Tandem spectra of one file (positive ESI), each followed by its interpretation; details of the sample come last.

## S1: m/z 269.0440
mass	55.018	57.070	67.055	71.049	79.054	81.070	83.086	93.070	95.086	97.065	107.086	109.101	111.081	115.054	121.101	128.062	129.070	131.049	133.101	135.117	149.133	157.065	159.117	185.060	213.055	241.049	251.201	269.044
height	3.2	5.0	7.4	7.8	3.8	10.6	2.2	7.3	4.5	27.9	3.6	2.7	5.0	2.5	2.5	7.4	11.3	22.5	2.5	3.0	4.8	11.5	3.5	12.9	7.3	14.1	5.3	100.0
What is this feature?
Neutral losses: CO to 241.049. Formula candidates: C15H9O5+ (score 0.65, explains 74%). Top candidate: [M+H]+ of C15H8O5. If C15H9O5+: main product ions: 241.049 C14H9O4+, 213.055 C13H9O3+, 185.060 C12H9O2+, 55.018 C3H3O+. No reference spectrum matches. Retention time: 4.0 min.

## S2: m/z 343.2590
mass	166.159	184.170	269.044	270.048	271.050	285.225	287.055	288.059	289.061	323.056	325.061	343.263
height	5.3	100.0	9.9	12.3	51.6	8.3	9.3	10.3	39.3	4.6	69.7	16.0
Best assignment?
Best ion formula, uncertain: C18H35N2O4+. This ion alone may not settle the call. Some main peaks are unassigned, so the spectrum may be mixed. Retention time: 4.0 min.

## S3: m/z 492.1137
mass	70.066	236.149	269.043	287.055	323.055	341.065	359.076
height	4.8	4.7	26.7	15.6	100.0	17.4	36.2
annotation	-	-	-	C15H11O6+	C18H11O6+	C18H13O7+	C18H15O8+
What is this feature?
[M+NH4]+ of C22H18O12; a weak lead is Cc1cc(O)c(CO)c2c1C(=O)Oc1c(COC(=O)C=CC(=O)O)c(O)c(C(=O)O)c(C)c1O2 or something close to it. Class: Depsides and depsidones. Retention time: 4.0 min.
Candidates, with the chance of each: Cc1cc(O)c(CO)c2c1C(=O)Oc1c(COC(=O)C=CC(=O)O)c(O)c(C(=O)O)c(C)c1O2 as [M+NH4]+ (0.39) | Cc1cc(O)c(CO)c2c1C(=O)Oc1c(CO)c(O)c(C(=O)NC(CC(=O)O)C(=O)O)c(C)c1O2 as [M+H]+ (in silico) (0.09) | other (0.52)

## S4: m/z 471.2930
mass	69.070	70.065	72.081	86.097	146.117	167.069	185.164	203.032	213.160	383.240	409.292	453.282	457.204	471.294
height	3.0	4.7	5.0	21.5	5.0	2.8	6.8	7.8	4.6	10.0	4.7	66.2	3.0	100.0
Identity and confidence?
Neutral losses: H2O to 453.282. By mass alone: 146.117 C7H16NO2+, 86.097 C5H12N+, 72.081 C4H10N+, 70.065 C4H8N+. Commonly read as 86.097 (leucine or isoleucine immonium), though other structures fit. No confident formula. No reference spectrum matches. Retention time: 4.1 min.

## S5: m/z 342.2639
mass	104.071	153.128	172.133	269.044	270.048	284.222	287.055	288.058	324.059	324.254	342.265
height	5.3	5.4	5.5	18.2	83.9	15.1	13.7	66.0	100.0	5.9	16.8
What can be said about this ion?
Composition C19H36NO4+; not identified further. A better scan would help confirm this. Some main peaks are unassigned, so the spectrum may be mixed. Retention time: 4.1 min.

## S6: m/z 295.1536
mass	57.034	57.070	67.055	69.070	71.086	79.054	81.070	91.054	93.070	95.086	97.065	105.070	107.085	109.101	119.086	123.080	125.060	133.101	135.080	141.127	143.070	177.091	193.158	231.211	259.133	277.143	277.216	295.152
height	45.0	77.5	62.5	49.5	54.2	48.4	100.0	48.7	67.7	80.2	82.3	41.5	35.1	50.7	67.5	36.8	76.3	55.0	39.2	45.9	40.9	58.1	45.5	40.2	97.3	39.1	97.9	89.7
annotation	C3H5O+	C4H9+	C5H7+	C5H9+	C5H11+	C6H7+	C6H9+	C7H7+	C7H9+	C7H11+	C6H9O+	C8H9+	C8H11+	C8H13+	C9H11+	C8H11O+	C7H9O2+	-	C9H11O+	C9H17O+	C7H11O3+	C11H13O2+	C13H21O+	-	C16H19O3+	C16H21O4+	-	C16H23O5+ precursor
Annotation?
Best ion formula, uncertain: C16H23O5+. Retention time: 4.1 min.

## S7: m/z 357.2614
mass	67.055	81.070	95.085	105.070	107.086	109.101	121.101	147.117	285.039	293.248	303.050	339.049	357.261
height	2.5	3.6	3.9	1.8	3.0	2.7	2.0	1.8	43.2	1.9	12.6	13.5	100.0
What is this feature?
By mass alone: 109.101 C8H13+, 107.086 C8H11+, 95.085 C7H11+, 81.070 C6H9+, 67.055 C5H7+. No confident formula. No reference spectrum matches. Retention time: 4.1 min.

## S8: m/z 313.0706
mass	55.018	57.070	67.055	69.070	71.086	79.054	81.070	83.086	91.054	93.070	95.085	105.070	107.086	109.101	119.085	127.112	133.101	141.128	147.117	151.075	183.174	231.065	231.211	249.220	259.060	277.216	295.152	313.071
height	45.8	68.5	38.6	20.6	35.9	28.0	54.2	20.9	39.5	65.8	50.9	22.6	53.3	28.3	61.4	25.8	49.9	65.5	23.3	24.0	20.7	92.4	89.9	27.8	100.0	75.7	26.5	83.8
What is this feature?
Best ion formula, uncertain: C17H13O6+. Retention time: 4.1 min.

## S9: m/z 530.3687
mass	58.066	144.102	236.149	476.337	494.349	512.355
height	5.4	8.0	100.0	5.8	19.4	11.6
annotation	C3H8N+	C7H14NO2+	C10H22NO5+	C28H46NO5+	-	-
Annotation?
A weak lead: LDGTS 18:2;O2, C28H51NO8, [M+H]+. Retention time: 4.2 min.

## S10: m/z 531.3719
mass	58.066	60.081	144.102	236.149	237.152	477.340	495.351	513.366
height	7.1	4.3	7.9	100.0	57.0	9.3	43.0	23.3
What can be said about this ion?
A weak lead: LDGTS 18:2;O2, C28H51NO8, [M+H]+. What was isolated is the M+1 isotope of that ion. Retention time: 4.2 min.

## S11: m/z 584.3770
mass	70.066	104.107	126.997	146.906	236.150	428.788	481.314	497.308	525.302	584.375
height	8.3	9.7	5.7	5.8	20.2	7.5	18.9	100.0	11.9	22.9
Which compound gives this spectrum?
By mass alone: 104.107 C5H14NO+, 70.066 C4H8N+. No confident formula. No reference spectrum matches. Retention time: 4.3 min.

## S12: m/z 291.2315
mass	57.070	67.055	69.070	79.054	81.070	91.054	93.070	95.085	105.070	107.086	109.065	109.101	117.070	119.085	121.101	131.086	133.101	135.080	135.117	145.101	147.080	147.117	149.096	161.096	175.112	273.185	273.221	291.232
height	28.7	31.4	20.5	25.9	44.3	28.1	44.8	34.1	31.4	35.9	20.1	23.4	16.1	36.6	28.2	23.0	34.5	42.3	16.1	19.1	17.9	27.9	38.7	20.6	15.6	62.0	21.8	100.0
annotation	C4H9+	C5H7+	C5H9+	C6H7+	C6H9+	C7H7+	C7H9+	C7H11+	C8H9+	C8H11+	C7H9O+	C8H13+	C9H9+	C9H11+	-	C10H11+	-	C9H11O+	-	C11H13+	C10H11O+	C11H15+	C10H13O+	C11H13O+	C12H15O+	-	C19H29O+	C19H31O2+ precursor
What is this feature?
Composition C19H31O2+; not identified further. Retention time: 4.3 min.

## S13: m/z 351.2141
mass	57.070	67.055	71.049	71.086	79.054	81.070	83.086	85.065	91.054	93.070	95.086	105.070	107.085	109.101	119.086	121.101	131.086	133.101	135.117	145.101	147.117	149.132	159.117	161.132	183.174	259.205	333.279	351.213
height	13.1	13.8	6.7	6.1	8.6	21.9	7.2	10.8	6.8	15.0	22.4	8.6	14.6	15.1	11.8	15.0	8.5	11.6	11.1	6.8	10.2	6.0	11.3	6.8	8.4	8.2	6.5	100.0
annotation	C4H9+	C5H7+	C4H7O+	C5H11+	C6H7+	C6H9+	C6H11+	C5H9O+	C7H7+	C7H9+	C7H11+	C8H9+	C8H11+	C8H13+	C9H11+	-	C10H11+	-	-	C11H13+	C11H15+	C11H17+	C12H15+	C12H17+	C12H23O+	C18H27O+	-	C18H32NaO5+ precursor
Identity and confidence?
Best ion formula, uncertain: C18H32NaO5+. Retention time: 4.3 min.

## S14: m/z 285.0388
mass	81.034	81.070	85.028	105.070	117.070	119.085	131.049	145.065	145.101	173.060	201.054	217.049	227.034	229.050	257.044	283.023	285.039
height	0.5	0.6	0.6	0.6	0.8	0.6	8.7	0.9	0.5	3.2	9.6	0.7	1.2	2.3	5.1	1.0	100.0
annotation	-	-	-	-	-	-	-	-	-	-	C12H9O3+	-	C13H7O4+	C13H9O4+	C14H9O5+	-	C15H9O6+ precursor
Best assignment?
Best ion formula, uncertain: C15H9O6+. Possibly formed in the source. Retention time: 4.3 min.

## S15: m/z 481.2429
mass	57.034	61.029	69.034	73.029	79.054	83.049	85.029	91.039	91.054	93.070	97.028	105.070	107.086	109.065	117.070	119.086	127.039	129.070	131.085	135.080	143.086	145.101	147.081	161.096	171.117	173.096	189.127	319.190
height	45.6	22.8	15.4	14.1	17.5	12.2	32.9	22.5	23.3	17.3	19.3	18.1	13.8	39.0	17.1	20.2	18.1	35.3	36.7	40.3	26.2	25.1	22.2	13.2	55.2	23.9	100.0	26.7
annotation	C3H5O+	C2H5O2+	C4H5O+	C3H5O2+	C6H7+	C5H7O+	C4H5O2+	C3H7O3+	C7H7+	C7H9+	C5H5O2+	C8H9+	C8H11+	C7H9O+	C9H9+	C9H11+	C6H7O3+	C10H9+	C10H11+	C9H11O+	C11H11+	C11H13+	C10H11O+	C11H13O+	C13H15+	C12H13O+	C13H17O+	C19H27O4+
Identity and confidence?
Best ion formula, uncertain: C25H37O9+. Retention time: 4.3 min.

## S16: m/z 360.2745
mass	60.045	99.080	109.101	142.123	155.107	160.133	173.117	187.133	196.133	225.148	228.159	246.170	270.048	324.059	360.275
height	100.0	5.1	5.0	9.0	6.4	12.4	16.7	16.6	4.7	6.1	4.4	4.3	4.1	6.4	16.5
annotation	C2H6NO+	C6H11O+	C8H13+	C8H16NO+	C9H15O2+	C8H18NO2+	C9H17O3+	C10H19O3+	C11H18NO2+	-	C12H22NO3+	C12H24NO4+	-	-	C19H38NO5+ precursor
Identity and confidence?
Ion C19H38NO5+, likely [M+H]+ of C19H37NO5; structure open. Retention time: 4.4 min.

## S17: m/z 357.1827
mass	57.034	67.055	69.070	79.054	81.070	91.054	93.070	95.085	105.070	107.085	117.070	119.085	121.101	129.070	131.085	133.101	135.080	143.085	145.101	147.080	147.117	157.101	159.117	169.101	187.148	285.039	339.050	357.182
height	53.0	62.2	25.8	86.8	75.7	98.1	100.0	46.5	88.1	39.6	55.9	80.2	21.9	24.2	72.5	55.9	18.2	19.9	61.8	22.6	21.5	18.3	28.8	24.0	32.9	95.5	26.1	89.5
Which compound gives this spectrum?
By mass alone: 169.101 C13H13+, 159.117 C12H15+, 157.101 C12H13+, 147.117 C11H15+, 145.101 C11H13+, 143.085 C11H11+, 135.080 C9H11O+, 131.085 C10H11+, 129.070 C10H9+, 119.085 C9H11+, 117.070 C9H9+, 107.085 C8H11+, 105.070 C8H9+, 95.085 C7H11+, 93.070 C7H9+, 91.054 C7H7+, 81.070 C6H9+, 79.054 C6H7+, 69.070 C5H9+, 67.055 C5H7+, 57.034 C3H5O+. Commonly read as 91.054 (benzyl or tropylium), though other structures fit. No confident formula. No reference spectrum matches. Retention time: 4.4 min.

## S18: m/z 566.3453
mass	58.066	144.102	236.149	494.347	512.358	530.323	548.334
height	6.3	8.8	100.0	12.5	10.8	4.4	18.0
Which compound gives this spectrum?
Neutral losses: H2O to 548.334. By mass alone: 144.102 C7H14NO2+, 58.066 C3H8N+. Formula candidates: C29H53KNO7+ (score 0.33, explains 91%); C32H49NNaO6+ (score 0.27, explains 83%). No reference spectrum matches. Retention time: 4.5 min.

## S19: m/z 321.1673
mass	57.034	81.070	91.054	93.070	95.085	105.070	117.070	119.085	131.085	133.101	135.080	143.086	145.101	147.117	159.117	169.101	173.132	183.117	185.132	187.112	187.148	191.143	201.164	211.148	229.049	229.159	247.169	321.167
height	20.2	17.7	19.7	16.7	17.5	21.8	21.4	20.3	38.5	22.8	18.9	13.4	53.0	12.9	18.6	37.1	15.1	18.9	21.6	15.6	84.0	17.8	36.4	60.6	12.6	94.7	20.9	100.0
annotation	C3H5O+	C6H9+	C7H7+	C7H9+	C7H11+	C8H9+	C9H9+	C9H11+	C10H11+	-	C9H11O+	C11H11+	C11H13+	C11H15+	C12H15+	C13H13+	C13H17+	C14H15+	C14H17+	C13H15O+	C14H19+	C13H19O+	C15H21+	-	-	C16H21O+	C16H23O2+	C16H26NaO5+ precursor
What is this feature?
Ion C16H26NaO5+, likely [M+Na]+ of C16H26O5; structure open. Retention time: 4.5 min.

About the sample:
Source given for the study: environmental samples
Instrument: Q Exactive
Preparation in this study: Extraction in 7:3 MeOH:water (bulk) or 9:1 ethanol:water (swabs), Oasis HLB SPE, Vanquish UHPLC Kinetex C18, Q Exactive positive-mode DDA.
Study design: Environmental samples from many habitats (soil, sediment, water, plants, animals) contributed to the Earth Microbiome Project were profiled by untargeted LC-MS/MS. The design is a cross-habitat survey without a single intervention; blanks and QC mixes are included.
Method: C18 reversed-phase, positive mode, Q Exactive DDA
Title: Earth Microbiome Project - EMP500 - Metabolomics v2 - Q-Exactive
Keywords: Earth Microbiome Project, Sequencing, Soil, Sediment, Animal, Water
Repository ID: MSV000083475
